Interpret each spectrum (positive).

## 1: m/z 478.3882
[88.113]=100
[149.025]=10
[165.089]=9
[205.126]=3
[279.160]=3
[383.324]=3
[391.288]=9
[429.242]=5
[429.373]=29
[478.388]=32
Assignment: Tentative composition C29H52NO4+. A better scan would help confirm this. (p = 0.74). Eluted at 511 s.

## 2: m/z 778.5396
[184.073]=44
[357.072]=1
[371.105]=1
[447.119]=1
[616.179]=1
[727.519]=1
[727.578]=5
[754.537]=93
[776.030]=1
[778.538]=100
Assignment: Ion formula C44H77NO8P+; adduct and structure open. Eluted at 334 s.

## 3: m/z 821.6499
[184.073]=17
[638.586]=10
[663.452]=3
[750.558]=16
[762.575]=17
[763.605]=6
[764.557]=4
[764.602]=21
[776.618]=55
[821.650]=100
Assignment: Probably SM 41:2;O2, C46H91N2O6P, as [M+Na]+. A better scan would help confirm this. (p = 0.86). Eluted at 464 s.

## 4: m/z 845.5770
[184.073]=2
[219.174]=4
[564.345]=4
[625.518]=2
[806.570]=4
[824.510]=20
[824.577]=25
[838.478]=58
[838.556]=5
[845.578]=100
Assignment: Tentative composition C48H82N2O8P+. Another ion of the same compound would help confirm this. Much of the strong signal is not assigned to this ion. Eluted at 322 s.

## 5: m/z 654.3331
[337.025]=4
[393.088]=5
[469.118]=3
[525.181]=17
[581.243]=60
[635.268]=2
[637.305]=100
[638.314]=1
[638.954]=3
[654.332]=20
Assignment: [M+NH4]+ of C33H50O8P2; best candidate, uncertain: CC(C)(C)c1ccc(OP2(=O)OCC3(CO2)COP(=O)(Oc2ccc(C(C)(C)C)cc2C(C)(C)C)OC3)c(C(C)(C)C)c1. (p = 0.63). Eluted at 165 s.
Structure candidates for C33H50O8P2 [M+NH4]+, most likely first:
  CC(C)(C)c1ccc(OP2(=O)OCC3(CO2)COP(=O)(Oc2ccc(C(C)(C)C)cc2C(C)(C)C)OC3)c(C(C)(C)C)c1, p=63%
  other, p=37%

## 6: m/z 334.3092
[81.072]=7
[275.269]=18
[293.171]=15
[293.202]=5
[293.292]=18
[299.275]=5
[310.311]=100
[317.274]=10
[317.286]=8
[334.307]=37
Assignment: Tentative composition C22H40NO+. A better scan would help confirm this. Eluted at 216 s.

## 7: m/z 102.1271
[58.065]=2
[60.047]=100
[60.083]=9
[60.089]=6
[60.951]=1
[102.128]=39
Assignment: Tentative composition C6H16N+. Much of the strong signal is not assigned to this ion. Eluted at 189 s.

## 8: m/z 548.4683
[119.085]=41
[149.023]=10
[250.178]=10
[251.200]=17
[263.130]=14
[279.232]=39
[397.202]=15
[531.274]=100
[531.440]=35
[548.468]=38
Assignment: Neutral losses: NH3 to 531.440. Low-mass fragments fit 119.085 C9H11+. Eluted at 198 s.

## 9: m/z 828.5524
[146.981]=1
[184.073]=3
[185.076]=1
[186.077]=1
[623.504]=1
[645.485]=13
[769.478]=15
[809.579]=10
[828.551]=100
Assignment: Likely formula C46H80NO8P ([M+Na]+, ion C46H80NNaO8P+). (p = 0.89). Eluted at 370 s.

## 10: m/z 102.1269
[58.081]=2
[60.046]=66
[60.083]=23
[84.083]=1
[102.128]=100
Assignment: Tentative composition C6H16N+. Eluted at 480 s.

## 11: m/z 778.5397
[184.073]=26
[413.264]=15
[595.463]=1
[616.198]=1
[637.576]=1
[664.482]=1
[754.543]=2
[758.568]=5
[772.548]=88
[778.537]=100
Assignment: Assigned ions: 413.264 C19H42O7P+, 184.073 C5H15NO4P+. Tentative composition C44H77NO8P+. Eluted at 324 s.

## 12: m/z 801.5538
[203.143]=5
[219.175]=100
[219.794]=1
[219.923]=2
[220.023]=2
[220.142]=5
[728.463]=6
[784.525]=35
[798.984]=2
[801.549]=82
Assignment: [M+NH4]+ of C48H69N3O6; best candidate, uncertain: Irganox 3114, CC(C)(C)c1cc(Cn2c(=O)n(Cc3cc(C(C)(C)C)c(O)c(C(C)(C)C)c3)c(=O)n(Cc3cc(C(C)(C)C)c(O)c(C(C)(C)C)c3)c2=O)cc(C(C)(C)C)c1O. (p = 0.66). Eluted at 339 s.
Structure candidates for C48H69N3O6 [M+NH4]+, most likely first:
  Irganox 3114, CC(C)(C)c1cc(Cn2c(=O)n(Cc3cc(C(C)(C)C)c(O)c(C(C)(C)C)c3)c(=O)n(Cc3cc(C(C)(C)C)c(O)c(C(C)(C)C)c3)c2=O)cc(C(C)(C)C)c1O, p=66%
  other, p=34%

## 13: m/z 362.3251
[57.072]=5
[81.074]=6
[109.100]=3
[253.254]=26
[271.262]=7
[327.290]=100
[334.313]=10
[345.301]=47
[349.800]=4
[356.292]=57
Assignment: Tentative composition C20H44NO4+. Another ion of the same compound would help confirm this. (p = 0.58). Eluted at 201 s.

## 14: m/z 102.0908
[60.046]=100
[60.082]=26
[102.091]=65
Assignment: Tentative composition C5H12NO+. Eluted at 215 s.

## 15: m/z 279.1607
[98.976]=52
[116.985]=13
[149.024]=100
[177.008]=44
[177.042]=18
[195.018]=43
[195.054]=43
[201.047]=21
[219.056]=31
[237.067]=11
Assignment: Likely formula C16H22O4 ([M+H]+, ion C16H23O4+). Much of the strong signal is not assigned to this ion. Eluted at 305 s.

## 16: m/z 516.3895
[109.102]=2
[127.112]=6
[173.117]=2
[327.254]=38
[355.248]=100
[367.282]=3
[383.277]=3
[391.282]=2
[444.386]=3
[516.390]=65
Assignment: Tentative composition C28H54NO7+. Eluted at 202 s.

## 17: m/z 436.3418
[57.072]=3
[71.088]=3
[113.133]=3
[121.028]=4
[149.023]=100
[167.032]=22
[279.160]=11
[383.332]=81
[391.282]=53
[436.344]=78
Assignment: Main product ions: 391.282 C24H39O4+, 279.160 C16H23O4+, 149.023 C8H5O3+, 121.028 C7H5O2+. Tentative composition C26H46NO4+. (p = 0.51). Eluted at 315 s.

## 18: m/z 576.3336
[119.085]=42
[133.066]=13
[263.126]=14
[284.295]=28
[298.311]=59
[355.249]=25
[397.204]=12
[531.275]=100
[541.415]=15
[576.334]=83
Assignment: Neutral losses: C2H7N to 531.275. Low-mass fragments fit 119.085 C9H11+. Eluted at 206 s.

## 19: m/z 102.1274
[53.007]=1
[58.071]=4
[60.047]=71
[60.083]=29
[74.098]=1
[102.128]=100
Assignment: Tentative composition C6H16N+. Eluted at 493 s.

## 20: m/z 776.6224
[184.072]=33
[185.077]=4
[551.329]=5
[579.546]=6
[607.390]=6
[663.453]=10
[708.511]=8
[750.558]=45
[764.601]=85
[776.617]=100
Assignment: Tentative composition C43H87NO8P+. A better scan would help confirm this. Much of the strong signal is not assigned to this ion. Eluted at 464 s.

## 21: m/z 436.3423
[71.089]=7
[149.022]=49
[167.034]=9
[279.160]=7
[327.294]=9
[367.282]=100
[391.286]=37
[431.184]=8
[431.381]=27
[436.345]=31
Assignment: Likely formula C26H42O4 ([M+NH4]+, ion C26H46NO4+). A better scan would help confirm this. (p = 0.88). Eluted at 201 s.

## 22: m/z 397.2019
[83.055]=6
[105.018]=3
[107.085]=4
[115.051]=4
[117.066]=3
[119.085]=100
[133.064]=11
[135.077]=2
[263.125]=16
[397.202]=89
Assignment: Ion formula C24H29O5+; adduct and structure open. (p = 0.94). Eluted at 169 s.
Structure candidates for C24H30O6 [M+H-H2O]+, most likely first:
  Dimethyldibenzylidene sorbitol, Cc1ccc(C2OC3COC(c4ccc(C)c(C)c4)OC3C(C(O)CO)O2)cc1C, p=21%
  Cc1ccc(C)c(C2OC3COC(c4cc(C)ccc4C)OC3C(C(O)CO)O2)c1, p=4%
  other, p=75%

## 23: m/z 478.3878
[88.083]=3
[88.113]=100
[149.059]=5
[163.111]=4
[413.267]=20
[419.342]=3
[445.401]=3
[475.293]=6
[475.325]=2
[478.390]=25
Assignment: Tentative composition C29H52NO4+. A better scan would help confirm this. (p = 0.72). Eluted at 494 s.

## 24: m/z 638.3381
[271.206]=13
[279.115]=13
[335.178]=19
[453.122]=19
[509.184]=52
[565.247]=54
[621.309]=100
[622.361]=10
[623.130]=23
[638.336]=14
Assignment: Assigned ions: 621.309 C33H51O7P2+, 565.247 C29H43O7P2+, 509.184 C25H35O7P2+. Tentative composition C33H54NO7P2+. (p = 0.59). Eluted at 282 s.
Structure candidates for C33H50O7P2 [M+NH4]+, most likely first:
  CC(C)(C)c1ccc(OP2OCC3(CO2)COP(=O)(Oc2ccc(C(C)(C)C)cc2C(C)(C)C)OC3)c(C(C)(C)C)c1, p=39%
  other, p=61%

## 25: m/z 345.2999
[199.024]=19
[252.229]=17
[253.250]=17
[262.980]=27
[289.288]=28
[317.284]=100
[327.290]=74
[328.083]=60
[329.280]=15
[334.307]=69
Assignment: Ion formula C20H41O4+; adduct and structure open. Much of the strong signal is not assigned to this ion. Eluted at 201 s.

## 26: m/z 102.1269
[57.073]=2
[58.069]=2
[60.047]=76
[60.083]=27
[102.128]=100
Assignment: Tentative composition C6H16N+. Eluted at 465 s.

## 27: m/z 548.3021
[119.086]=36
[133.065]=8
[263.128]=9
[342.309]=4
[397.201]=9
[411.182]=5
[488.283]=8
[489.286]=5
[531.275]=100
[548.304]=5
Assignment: Likely formula C33H38O6 ([M+NH4]+, ion C33H42NO6+). (p = 0.90). Eluted at 137 s.

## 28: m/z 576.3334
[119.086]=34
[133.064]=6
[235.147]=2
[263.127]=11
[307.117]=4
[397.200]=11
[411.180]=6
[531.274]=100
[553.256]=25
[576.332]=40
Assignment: Tentative formulas, best first: C35H46NO6+ 0.21. Neutral losses: C2H7N to 531.274. Low-mass fragments fit 119.086 C9H11+. Eluted at 170 s.

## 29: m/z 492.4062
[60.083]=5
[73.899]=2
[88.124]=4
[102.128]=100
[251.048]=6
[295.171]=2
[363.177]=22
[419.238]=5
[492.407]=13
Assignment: Ion formula C30H54NO4+; adduct and structure open. A better scan would help confirm this. (p = 0.90). Eluted at 506 s.

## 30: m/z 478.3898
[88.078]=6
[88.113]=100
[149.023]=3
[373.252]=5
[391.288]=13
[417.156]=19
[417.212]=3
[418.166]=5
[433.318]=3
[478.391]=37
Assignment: Tentative composition C29H52NO4+. A better scan would help confirm this. (p = 0.80). Eluted at 313 s.

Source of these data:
Sample origin: Mus musculus
Preparation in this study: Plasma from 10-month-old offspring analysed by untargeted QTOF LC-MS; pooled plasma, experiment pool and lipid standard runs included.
Run details: material: plasma; treatment: maternal Western diet plus BPA; time: 10 months
Project: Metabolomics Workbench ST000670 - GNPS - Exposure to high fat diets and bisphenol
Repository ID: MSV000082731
